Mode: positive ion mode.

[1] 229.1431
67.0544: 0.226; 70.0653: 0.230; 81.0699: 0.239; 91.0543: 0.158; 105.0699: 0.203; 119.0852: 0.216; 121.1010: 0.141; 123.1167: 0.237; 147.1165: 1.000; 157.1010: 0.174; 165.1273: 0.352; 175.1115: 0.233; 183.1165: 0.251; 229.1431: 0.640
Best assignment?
Precursor loses 3 H2O to 175.1115, CH2O2 + H2O to 165.1273. Low-mass fragments fit 165.1273 C11H17O+, 123.1167 C9H15+, 121.1010 C9H13+, 81.0699 C6H9+, 70.0653 C4H8N+, 67.0544 C5H7+. Possible markers: 70.0653 (proline immonium). Retention time: 200 s.

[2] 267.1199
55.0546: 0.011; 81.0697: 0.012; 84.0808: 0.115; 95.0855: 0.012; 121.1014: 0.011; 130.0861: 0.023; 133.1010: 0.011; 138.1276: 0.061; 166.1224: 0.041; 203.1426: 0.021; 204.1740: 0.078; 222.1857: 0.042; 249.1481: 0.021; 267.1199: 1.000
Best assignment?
Low-mass fragments fit 130.0861 C6H12NO2+, 121.1014 C9H13+, 95.0855 C7H11+, 84.0808 C5H10N+, 81.0697 C6H9+, 55.0546 C4H7+. Possible markers: 84.0808 (lysine or pipecolate immonium). Retention time: 210 s.

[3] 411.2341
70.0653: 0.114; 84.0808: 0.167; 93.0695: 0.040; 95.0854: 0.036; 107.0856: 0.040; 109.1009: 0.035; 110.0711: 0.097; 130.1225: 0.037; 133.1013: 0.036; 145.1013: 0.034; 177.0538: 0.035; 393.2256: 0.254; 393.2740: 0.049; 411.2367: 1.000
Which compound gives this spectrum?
Ranked ion formulas (unconfirmed): C18H31N6O5+, score 0.63. The first would be C18H30N6O5 as [M+H]+. Under C18H31N6O5+: fragments: 393.2256 C18H29N6O4+, 177.0538 C10H9O3+, 145.1013 C11H13+, 133.1013 C10H13+, 130.1225 C7H16NO+, 110.0711 C5H8N3+, 109.1009 C8H13+, 107.0856 C8H11+, 95.0854 C7H11+, 93.0695 C7H9+, 84.0808 C5H10N+, 70.0653 C4H8N+. Retention time: 207 s.

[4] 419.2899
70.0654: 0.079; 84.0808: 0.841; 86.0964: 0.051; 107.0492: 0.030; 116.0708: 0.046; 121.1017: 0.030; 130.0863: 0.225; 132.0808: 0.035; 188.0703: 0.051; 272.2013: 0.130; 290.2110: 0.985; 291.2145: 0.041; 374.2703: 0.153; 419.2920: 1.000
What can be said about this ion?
Ranked ion formulas (unconfirmed): C24H39N2O4+, score 0.67. The first would be C24H38N2O4 as [M+H]+. Under C24H39N2O4+: fragments: 290.2110 C18H28NO2+, 272.2013 C18H26NO+, 188.0703 C11H10NO2+, 130.0863 C6H12NO2+, 116.0708 C5H10NO2+, 86.0964 C5H12N+, 84.0808 C5H10N+, 70.0654 C4H8N+. Retention time: 207 s.

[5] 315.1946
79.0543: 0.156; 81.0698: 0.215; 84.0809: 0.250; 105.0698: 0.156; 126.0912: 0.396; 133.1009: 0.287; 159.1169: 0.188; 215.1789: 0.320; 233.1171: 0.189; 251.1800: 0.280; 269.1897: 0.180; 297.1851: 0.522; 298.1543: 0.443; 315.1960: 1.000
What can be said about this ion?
Precursor loses H2O to 297.1851, CH2O2 to 269.1897, CH2O2 + H2O to 251.1800. Low-mass fragments fit 159.1169 C12H15+, 133.1009 C10H13+, 126.0912 C7H12NO+, 105.0698 C8H9+, 84.0809 C5H10N+, 81.0698 C6H9+, 79.0543 C6H7+. Possible markers: 84.0809 (lysine or pipecolate immonium). Retention time: 201 s.

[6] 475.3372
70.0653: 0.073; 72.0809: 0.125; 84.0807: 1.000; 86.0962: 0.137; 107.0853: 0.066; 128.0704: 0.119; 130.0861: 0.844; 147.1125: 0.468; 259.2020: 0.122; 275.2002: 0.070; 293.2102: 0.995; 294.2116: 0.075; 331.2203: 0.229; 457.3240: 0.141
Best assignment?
Low-mass fragments fit 147.1125 C6H15N2O2+, 130.0861 C6H12NO2+, 128.0704 C6H10NO2+, 107.0853 C8H11+, 86.0962 C5H12N+, 84.0807 C5H10N+, 72.0809 C4H10N+, 70.0653 C4H8N+. Possible markers: 84.0807 (lysine or pipecolate immonium). Retention time: 199 s.

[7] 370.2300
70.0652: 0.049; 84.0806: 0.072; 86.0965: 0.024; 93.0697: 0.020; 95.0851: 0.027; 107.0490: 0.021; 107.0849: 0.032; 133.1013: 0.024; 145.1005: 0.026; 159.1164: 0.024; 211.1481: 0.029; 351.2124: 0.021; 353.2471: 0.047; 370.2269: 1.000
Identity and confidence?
Low-mass fragments fit 159.1164 C12H15+, 145.1005 C11H13+, 133.1013 C10H13+, 107.0849 C8H11+, 107.0490 C7H7O+, 95.0851 C7H11+, 93.0697 C7H9+, 86.0965 C5H12N+, 84.0806 C5H10N+, 70.0652 C4H8N+. Possible markers: 86.0965 (leucine or isoleucine immonium), 84.0806 (lysine or pipecolate immonium), 70.0652 (proline immonium). Retention time: 206 s.

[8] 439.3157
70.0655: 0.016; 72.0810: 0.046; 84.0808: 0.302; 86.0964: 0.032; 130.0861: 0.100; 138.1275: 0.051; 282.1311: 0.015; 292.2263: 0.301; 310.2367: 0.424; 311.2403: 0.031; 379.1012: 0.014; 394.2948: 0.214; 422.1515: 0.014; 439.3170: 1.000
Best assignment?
Ion formula probably C24H43N2O5+. This scan alone may not settle the call. Retention time: 205 s.
Annotated peaks: 439.3170 = C24H43N2O5+ (precursor) | 394.2948 = C23H40NO4+ (CH3NO lost) | 310.2367 = C18H32NO3+ | 292.2263 = C18H30NO2+ | 138.1275 = C9H16N+ | 130.0861 = C6H12NO2+ | 86.0964 = C5H12N+ | 84.0808 = C5H10N+ | 72.0810 = C4H10N+

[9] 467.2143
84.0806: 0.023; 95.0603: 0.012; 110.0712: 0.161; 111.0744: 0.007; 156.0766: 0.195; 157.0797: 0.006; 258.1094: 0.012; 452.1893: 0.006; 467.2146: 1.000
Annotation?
Ion formula C24H32N2NaO6+; adduct and structure open. Another ion of the same compound would help confirm this. Retention time: 203 s.

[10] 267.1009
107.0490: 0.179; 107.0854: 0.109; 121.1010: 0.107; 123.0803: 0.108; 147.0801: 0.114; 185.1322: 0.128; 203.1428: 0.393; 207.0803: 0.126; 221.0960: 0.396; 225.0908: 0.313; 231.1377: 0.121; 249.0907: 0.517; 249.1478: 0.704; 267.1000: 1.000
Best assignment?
Ion formula C17H15O3+; adduct and structure open. Retention time: 204 s.

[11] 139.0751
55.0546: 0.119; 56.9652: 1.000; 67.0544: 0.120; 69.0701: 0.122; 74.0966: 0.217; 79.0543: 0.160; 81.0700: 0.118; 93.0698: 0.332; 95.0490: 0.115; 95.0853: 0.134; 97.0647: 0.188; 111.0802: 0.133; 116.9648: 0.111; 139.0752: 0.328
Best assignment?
Ion formula C8H11O2+; adduct and structure open. Retention time: 200 s.
Annotated peaks: 139.0752 = C8H11O2+ (precursor) | 111.0802 = C7H11O+ (CO lost) | 97.0647 = C6H9O+ (C2H2O lost) | 95.0853 = C7H11+ (CO2 lost) | 95.0490 = C6H7O+ (C2H4O lost) | 93.0698 = C7H9+ (CH2O2 lost) | 81.0700 = C6H9+ (C2H2O2 lost) | 79.0543 = C6H7+ (C2H4O2 lost) | 69.0701 = C5H9+ (C3H2O2 lost) | 67.0544 = C5H7+ (C3H4O2 lost) | 55.0546 = C4H7+ (C4H4O2 lost)

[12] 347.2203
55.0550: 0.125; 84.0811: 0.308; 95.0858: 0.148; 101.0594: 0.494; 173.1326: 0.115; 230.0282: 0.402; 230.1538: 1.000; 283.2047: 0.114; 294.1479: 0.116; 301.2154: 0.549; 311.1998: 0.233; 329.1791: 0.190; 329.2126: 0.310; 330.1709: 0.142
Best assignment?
Precursor loses 2 H2O to 311.1998, CH2O2 to 301.2154, CH2O2 + H2O to 283.2047. Low-mass fragments fit 173.1326 C13H17+, 101.0594 C5H9O2+, 95.0858 C7H11+, 84.0811 C5H10N+. Possible markers: 84.0811 (lysine or pipecolate immonium). Retention time: 209 s.

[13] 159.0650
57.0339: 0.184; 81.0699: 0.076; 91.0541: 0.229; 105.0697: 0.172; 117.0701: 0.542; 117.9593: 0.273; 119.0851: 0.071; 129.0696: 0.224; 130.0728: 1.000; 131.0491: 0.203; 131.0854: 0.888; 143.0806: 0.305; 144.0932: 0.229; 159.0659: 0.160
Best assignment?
Ion formula probably C7H11O4+. This scan alone may not settle the call. Retention time: 201 s.

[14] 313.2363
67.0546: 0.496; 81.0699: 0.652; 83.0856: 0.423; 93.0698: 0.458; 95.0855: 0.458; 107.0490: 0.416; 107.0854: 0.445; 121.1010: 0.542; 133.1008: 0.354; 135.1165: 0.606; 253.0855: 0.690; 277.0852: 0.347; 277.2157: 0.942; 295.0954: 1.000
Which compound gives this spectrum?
Precursor loses 2 H2O to 277.2157. Low-mass fragments fit 135.1165 C10H15+, 121.1010 C9H13+, 107.0854 C8H11+, 107.0490 C7H7O+, 95.0855 C7H11+, 93.0698 C7H9+, 83.0856 C6H11+, 81.0699 C6H9+, 67.0546 C5H7+. Retention time: 209 s.

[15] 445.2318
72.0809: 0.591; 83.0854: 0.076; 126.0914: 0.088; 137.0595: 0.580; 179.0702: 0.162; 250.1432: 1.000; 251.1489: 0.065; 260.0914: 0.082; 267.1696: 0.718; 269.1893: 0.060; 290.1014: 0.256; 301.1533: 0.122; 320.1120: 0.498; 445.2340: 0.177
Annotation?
Tentatively JBIR-94, COc1cc(CCC(=O)NCCCCNC(=O)CCc2ccc(O)c(OC)c2)ccc1O (C24H32N2O6, [M+H]+). Likely class: Phenols. Retention time: 204 s.
Annotated peaks: 445.2340 = C24H33N2O6+ (precursor) | 320.1120 = C16H18NO6+ | 301.1533 = C17H21N2O3+ | 290.1014 = C15H16NO5+ | 269.1893 = C19H25O+ | 267.1696 = C14H23N2O3+ | 260.0914 = C14H14NO4+ | 250.1432 = C14H20NO3+ | 179.0702 = C10H11O3+ | 137.0595 = C8H9O2+ | 126.0914 = C7H12NO+ | 83.0854 = C6H11+ | 72.0809 = C4H10N+
Ranked candidates for C24H32N2O6 [M+H]+: JBIR-94, COc1cc(CCC(=O)NCCCCNC(=O)CCc2ccc(O)c(OC)c2)ccc1O (65%) | none of these (35%)

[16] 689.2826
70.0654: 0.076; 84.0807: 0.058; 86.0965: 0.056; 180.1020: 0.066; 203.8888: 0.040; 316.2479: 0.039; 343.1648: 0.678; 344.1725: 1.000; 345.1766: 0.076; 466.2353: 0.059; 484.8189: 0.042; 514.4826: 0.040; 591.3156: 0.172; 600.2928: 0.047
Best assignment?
Ranked ion formulas (unconfirmed): C39H42N2NaO8+, score 0.20. Low-mass fragments fit 86.0965 C5H12N+, 84.0807 C5H10N+, 70.0654 C4H8N+. Retention time: 199 s.

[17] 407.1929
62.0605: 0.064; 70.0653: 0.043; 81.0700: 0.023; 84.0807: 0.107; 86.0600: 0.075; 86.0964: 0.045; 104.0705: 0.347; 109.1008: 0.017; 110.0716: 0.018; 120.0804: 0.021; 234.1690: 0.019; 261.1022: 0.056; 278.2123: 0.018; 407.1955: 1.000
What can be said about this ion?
Ion C22H28N2NaO4+, likely [M+Na]+ of C22H28N2O4; structure open. Another ion of the same compound would help confirm this. Retention time: 204 s.
Annotated peaks: 407.1955 = C22H28N2NaO4+ (precursor) | 120.0804 = C8H10N+ | 109.1008 = C8H13+ | 104.0705 = C4H10NO2+ | 86.0964 = C5H12N+ | 86.0600 = C4H8NO+ | 84.0807 = C5H10N+ | 81.0700 = C6H9+ | 70.0653 = C4H8N+ | 62.0605 = C2H8NO+

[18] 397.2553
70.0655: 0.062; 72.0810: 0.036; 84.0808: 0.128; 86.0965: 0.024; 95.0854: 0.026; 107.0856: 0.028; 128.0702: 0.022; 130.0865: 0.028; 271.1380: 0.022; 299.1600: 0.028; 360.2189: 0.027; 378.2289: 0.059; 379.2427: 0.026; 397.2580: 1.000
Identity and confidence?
Low-mass fragments fit 130.0865 C6H12NO2+, 128.0702 C6H10NO2+, 107.0856 C8H11+, 95.0854 C7H11+, 86.0965 C5H12N+, 84.0808 C5H10N+, 72.0810 C4H10N+, 70.0655 C4H8N+. Possible markers: 86.0965 (leucine or isoleucine immonium), 84.0808 (lysine or pipecolate immonium), 70.0655 (proline immonium). Retention time: 209 s.

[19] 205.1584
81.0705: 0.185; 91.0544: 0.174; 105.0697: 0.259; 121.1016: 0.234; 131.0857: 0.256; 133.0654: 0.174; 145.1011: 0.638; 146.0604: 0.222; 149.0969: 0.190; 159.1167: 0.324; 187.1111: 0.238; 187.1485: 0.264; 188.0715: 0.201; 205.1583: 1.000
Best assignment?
Precursor loses H2O to 187.1485, C2H6O to 159.1167, C4H8 to 149.0969. Low-mass fragments fit 159.1167 C12H15+, 145.1011 C11H13+, 131.0857 C10H11+, 121.1016 C9H13+, 105.0697 C8H9+, 91.0544 C7H7+, 81.0705 C6H9+. Possible markers: 91.0544 (benzyl or tropylium). Retention time: 210 s.

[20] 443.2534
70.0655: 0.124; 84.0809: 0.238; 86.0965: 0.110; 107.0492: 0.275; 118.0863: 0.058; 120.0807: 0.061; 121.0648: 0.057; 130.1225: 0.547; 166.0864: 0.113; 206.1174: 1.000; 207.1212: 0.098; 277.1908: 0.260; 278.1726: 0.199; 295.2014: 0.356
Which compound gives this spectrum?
Ion C25H35N2O5+, likely [M+H]+ of C25H34N2O5; structure open. Retention time: 200 s.
Annotated peaks: 295.2014 = C16H27N2O3+ | 277.1908 = C16H25N2O2+ | 206.1174 = C12H16NO2+ | 166.0864 = C9H12NO2+ | 130.1225 = C7H16NO+ | 121.0648 = C8H9O+ | 120.0807 = C8H10N+ | 118.0863 = C5H12NO2+ | 107.0492 = C7H7O+ | 86.0965 = C5H12N+ | 84.0809 = C5H10N+ | 70.0655 = C4H8N+
Ranked candidates for C25H34N2O5 [M+H]+: O=C(CCc1ccc(O)cc1)NCCCN(CCCCO)C(=O)CCc1ccc(O)cc1 (in silico) (18%) | none of these (82%)

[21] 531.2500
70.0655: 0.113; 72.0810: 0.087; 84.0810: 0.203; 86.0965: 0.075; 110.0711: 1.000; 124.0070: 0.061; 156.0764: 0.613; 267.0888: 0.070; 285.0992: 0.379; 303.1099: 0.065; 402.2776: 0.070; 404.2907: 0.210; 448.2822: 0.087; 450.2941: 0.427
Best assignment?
Low-mass fragments fit 156.0764 C6H10N3O2+, 110.0711 C5H8N3+, 86.0965 C5H12N+, 84.0810 C5H10N+, 72.0810 C4H10N+, 70.0655 C4H8N+. Possible markers: 110.0711 (histidine immonium), 84.0810 (lysine or pipecolate immonium). Retention time: 202 s.

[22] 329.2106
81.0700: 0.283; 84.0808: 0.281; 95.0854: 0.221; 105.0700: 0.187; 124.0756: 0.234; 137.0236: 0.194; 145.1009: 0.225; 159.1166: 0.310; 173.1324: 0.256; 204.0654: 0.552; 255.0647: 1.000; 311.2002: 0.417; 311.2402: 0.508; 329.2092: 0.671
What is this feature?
Precursor loses H2O to 311.2002. Low-mass fragments fit 173.1324 C13H17+, 159.1166 C12H15+, 145.1009 C11H13+, 124.0756 C7H10NO+, 105.0700 C8H9+, 95.0854 C7H11+, 84.0808 C5H10N+, 81.0700 C6H9+. Possible markers: 84.0808 (lysine or pipecolate immonium). Retention time: 208 s.

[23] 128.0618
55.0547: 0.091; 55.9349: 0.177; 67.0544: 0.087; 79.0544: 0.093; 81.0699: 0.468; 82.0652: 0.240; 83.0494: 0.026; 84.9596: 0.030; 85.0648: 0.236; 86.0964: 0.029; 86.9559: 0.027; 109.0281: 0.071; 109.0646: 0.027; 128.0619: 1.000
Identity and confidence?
Low-mass fragments fit 79.0544 C6H7+, 67.0544 C5H7+. Retention time: 202 s.

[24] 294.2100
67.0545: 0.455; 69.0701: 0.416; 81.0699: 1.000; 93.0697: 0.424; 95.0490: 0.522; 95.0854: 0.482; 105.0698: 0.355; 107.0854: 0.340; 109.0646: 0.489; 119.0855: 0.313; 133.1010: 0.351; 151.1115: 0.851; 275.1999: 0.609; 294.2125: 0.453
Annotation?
Low-mass fragments fit 93.0697 C7H9+, 81.0699 C6H9+, 69.0701 C5H9+, 67.0545 C5H7+. Retention time: 208 s.

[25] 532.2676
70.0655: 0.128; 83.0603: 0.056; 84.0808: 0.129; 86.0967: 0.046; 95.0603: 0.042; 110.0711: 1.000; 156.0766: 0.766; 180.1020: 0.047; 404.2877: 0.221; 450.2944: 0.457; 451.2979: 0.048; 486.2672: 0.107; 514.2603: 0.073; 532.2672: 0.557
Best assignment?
Ranked ion formulas (unconfirmed): C24H42N3O8S+, score 0.51. The first would be C24H41N3O8S as [M+H]+. Under C24H42N3O8S+: fragment formulas: 450.2944 C24H40N3O5+, 180.1020 C10H14NO2+, 156.0766 C6H10N3O2+, 110.0711 C5H8N3+, 95.0603 C5H7N2+, 86.0967 C5H12N+, 84.0808 C5H10N+, 83.0603 C4H7N2+, 70.0655 C4H8N+. Retention time: 203 s.

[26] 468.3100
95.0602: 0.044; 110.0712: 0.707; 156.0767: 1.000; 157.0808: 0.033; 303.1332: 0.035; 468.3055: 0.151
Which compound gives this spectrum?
Low-mass fragments fit 156.0767 C6H10N3O2+, 110.0712 C5H8N3+. Possible markers: 110.0712 (histidine immonium). Retention time: 204 s.

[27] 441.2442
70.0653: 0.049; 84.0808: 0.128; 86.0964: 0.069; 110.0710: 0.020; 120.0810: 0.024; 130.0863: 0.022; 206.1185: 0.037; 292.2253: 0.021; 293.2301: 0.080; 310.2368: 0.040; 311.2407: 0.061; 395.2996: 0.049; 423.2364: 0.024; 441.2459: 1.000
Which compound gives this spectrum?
Ranked ion formulas (unconfirmed): C19H33N6O6+, score 0.13. Low-mass fragments fit 130.0863 C6H12NO2+, 120.0810 C8H10N+, 110.0710 C5H8N3+, 86.0964 C5H12N+, 84.0808 C5H10N+, 70.0653 C4H8N+. Possible markers: 120.0810 (phenylalanine immonium), 110.0710 (histidine immonium), 86.0964 (leucine or isoleucine immonium). Retention time: 207 s.

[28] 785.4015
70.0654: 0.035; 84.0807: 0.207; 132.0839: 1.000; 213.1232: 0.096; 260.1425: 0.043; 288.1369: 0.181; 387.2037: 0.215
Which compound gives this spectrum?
Ion formula probably C38H57N8O8S+. Retention time: 200 s.
Annotated peaks: 132.0839 = C6H14NS+ | 84.0807 = C5H10N+

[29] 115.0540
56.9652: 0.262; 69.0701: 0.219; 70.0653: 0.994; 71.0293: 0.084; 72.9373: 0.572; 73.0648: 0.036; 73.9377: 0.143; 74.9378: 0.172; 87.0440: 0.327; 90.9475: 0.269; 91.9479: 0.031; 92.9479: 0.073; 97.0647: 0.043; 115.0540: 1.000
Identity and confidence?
Unassigned. Retention time: 202 s.

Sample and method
Organism: Mus musculus
MS platform: Q Exactive
Time: pre sleep deprivation
Extract: methanol-water (1:1)
Sleep: ad libitum
Material: stool
Treatment: BBS (control)
Strain: C57BL/6N
Latitude and longitude as deposited: 42.06 N, 87.67 W
Method: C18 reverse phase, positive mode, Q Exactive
Study: ONR Primary - Stool
